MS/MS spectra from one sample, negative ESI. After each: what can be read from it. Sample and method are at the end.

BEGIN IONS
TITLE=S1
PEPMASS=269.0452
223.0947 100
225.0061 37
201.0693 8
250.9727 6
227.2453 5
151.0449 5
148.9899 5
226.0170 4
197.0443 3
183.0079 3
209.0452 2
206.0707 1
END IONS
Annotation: Ion formula probably C15H9O5-. A better scan would help confirm this. Much of the strong signal is not assigned to this ion. The spectrum may be mixed. tR 319 s. CE 35.

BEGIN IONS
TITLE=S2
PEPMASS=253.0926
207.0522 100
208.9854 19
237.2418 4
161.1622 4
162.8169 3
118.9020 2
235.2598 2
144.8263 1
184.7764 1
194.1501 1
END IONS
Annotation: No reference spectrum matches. Ranked ion formulas (unconfirmed): C10H21O3S2-, score 0.11. tR 326 s. CE 35.

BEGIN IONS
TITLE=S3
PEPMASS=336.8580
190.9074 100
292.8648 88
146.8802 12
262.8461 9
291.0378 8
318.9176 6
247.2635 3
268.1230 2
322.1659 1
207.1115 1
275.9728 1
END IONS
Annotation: Likely inorganic or metal-containing ion. (p = 0.65). tR 342 s. CE 35.

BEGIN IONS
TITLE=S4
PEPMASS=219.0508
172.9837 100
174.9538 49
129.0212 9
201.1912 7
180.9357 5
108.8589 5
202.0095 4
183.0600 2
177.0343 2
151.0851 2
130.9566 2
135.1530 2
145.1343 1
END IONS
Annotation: Ion formula probably C8H11O7-. A better scan would help confirm this. Much of the strong signal is not assigned to this ion. tR 323 s. CE 35.

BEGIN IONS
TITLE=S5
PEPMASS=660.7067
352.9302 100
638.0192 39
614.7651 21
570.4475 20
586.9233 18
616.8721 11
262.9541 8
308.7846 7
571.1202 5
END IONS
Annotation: Likely inorganic or metal-containing ion. (p = 0.65). tR 332 s. CE 35.

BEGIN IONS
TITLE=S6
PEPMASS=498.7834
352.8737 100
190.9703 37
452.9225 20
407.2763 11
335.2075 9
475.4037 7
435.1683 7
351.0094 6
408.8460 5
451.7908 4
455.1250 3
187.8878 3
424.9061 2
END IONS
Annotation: Likely inorganic or metal-containing ion. (p = 0.65). tR 331 s. CE 35.

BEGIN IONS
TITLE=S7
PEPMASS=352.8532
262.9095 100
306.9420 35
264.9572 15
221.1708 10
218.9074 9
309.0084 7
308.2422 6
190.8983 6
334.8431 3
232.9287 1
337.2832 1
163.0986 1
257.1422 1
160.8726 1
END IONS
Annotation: Likely inorganic or metal-containing ion. (p = 0.65). tR 319 s. CE 35.

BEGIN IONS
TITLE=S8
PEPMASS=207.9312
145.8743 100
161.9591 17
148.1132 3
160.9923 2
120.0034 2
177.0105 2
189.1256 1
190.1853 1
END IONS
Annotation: Likely inorganic or metal-containing ion. (p = 0.65). tR 339 s. CE 35.

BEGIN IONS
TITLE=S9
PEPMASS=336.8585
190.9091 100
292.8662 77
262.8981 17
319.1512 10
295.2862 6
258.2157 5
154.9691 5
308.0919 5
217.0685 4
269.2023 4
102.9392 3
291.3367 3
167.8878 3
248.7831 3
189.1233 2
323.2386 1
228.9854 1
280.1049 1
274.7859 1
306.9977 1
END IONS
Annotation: Likely inorganic or metal-containing ion. (p = 0.65). tR 307 s. CE 35.

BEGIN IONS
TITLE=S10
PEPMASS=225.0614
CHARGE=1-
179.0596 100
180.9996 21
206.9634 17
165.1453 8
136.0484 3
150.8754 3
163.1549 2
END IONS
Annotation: The ion is C7H13O8-. The spectrum may be mixed. tR 315 s. CE 35.

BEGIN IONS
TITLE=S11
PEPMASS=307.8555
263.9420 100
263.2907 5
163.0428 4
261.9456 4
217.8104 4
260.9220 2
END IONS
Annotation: Likely inorganic or metal-containing ion. (p = 0.65). tR 316 s. CE 35.

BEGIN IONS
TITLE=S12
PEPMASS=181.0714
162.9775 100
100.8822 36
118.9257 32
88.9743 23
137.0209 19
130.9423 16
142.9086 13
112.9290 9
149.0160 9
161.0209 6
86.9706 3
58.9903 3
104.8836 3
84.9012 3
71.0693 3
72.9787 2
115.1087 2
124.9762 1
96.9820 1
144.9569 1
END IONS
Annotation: Ion formula probably C6H13O6-. A better scan would help confirm this. Much of the strong signal is not assigned to this ion. tR 345 s. CE 35.

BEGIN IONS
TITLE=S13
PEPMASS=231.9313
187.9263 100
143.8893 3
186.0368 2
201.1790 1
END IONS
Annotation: Likely inorganic or metal-containing ion. (p = 0.65). tR 339 s. CE 35.

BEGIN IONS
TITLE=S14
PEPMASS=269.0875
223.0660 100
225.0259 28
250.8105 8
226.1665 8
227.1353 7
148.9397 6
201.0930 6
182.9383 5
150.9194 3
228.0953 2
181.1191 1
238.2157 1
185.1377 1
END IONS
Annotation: Ion formula probably C9H17O9-. This ion alone may not settle the call. Much of the strong signal is not assigned to this ion. The spectrum may be mixed. tR 317 s. CE 35.

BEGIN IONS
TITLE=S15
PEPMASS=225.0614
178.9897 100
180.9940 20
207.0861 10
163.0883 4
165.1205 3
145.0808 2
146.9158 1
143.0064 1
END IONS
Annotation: The ion is C7H13O8-. A better scan would help confirm this. Much of the strong signal is not assigned to this ion. tR 313 s. CE 35.

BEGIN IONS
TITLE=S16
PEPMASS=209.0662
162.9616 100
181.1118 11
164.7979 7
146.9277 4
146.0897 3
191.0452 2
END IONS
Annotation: Ion formula probably C7H13O7-. This ion alone may not settle the call. Much of the strong signal is not assigned to this ion. tR 323 s. CE 35.

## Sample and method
Listed for the study as a whole: Petroselinum crispum, blank sample
Acquired on: LTQ-FT (Thermo Fisher Scientific)
Sample metadata: treatment: cultivation shelf grown; cultivar: Paramount; tissue: shoot
Data set: LC-MS analysis of parsley
